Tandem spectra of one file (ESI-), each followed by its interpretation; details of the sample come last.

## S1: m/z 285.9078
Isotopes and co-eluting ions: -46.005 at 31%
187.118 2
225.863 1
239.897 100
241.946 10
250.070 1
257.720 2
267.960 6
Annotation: Likely inorganic or metal-containing ion. Confidence 0.65. Retention 8.0 min. CE 35.

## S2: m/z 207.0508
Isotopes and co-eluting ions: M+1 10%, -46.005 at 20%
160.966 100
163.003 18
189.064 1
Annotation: The ion is C7H11O7-. This ion alone may not settle the call. Much of the strong signal is not assigned to this ion. Retention 8.0 min. CE 35.

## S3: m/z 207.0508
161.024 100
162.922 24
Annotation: The ion is C7H11O7-. This ion alone may not settle the call. Much of the strong signal is not assigned to this ion. The spectrum may be mixed. Retention 8.1 min. CE 35.

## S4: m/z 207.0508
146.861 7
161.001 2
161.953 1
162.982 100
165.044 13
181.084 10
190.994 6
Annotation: Tentative composition C7H11O7-. Much of the strong signal is not assigned to this ion. The spectrum may be mixed. Retention 8.1 min. CE 35.

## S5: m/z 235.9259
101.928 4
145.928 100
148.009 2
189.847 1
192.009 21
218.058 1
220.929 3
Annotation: Likely inorganic or metal-containing ion. Confidence 0.65. The spectrum may be mixed. Retention 8.2 min. CE 35.

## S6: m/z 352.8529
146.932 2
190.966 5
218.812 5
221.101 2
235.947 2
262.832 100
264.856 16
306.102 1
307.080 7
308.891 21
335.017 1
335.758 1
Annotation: Likely inorganic or metal-containing ion. Confidence 0.65. Retention 8.2 min. CE 35.

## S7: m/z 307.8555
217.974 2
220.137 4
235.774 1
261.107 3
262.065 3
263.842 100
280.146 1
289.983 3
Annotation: Likely inorganic or metal-containing ion. Confidence 0.65. Retention 8.2 min. CE 35.

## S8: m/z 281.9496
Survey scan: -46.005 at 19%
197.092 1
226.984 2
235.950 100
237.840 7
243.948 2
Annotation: Likely inorganic or metal-containing ion. Confidence 0.65. Retention 8.2 min. CE 35.

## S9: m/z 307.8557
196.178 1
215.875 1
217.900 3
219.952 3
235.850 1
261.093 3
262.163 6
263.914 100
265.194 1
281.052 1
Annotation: Likely inorganic or metal-containing ion. Confidence 0.65. Retention 8.2 min. CE 35.

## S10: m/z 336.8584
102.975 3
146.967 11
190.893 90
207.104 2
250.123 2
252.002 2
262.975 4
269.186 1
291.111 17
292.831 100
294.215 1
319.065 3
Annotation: Likely inorganic or metal-containing ion. Confidence 0.65. Retention 8.3 min. CE 35.

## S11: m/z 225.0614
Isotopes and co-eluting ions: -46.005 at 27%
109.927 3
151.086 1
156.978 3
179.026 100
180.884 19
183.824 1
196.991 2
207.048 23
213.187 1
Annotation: Tentative composition C7H13O8-. Much of the strong signal is not assigned to this ion. Retention 8.3 min. CE 35.

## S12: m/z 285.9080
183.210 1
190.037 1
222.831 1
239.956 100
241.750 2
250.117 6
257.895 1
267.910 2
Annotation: Likely inorganic or metal-containing ion. Confidence 0.65. Retention 8.4 min. CE 35.

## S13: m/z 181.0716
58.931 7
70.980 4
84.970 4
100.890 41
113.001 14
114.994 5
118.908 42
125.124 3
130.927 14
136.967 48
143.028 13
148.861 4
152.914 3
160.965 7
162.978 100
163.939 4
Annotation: Tentative composition C6H13O6-. Much of the strong signal is not assigned to this ion. The spectrum may be mixed. Retention 8.4 min. CE 35.

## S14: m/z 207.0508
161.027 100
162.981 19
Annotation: The ion is C7H11O7-. A better scan would help confirm this. Much of the strong signal is not assigned to this ion. The spectrum may be mixed. Retention 8.4 min. CE 35.

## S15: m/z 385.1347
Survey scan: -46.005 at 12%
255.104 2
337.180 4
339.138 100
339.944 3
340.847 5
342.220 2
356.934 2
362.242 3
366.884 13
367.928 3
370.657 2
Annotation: Tentative formulas, best first: C25H22O2P-, score 0.08. Retention 8.5 min. CE 35.

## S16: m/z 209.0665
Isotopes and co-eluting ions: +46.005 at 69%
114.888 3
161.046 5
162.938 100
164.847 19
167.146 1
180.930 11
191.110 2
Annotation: Tentative composition C7H13O7-. Much of the strong signal is not assigned to this ion. Retention 8.5 min. CE 35.

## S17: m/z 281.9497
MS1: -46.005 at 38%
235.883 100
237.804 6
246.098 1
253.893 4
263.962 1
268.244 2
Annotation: Likely inorganic or metal-containing ion. Confidence 0.65. Retention 8.5 min. CE 35.

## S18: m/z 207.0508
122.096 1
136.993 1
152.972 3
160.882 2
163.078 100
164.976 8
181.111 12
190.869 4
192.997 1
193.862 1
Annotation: Tentative composition C7H11O7-. Much of the strong signal is not assigned to this ion. The spectrum may be mixed. Retention 8.5 min. CE 35.

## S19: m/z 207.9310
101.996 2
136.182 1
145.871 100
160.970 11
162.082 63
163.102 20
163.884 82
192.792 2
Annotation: Likely inorganic or metal-containing ion. Confidence 0.65. Retention 8.6 min. CE 35.

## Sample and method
Listed for the study as a whole: Petroselinum crispum, blank sample
Acquired on: LTQ-FT (Thermo Fisher Scientific)
Sample: organism: Petroselinum crispum; treatment: cultivation shelf grown, 15N labeled; cultivar: Paramount; tissue: root
Dataset: LC-MS analysis of parsley
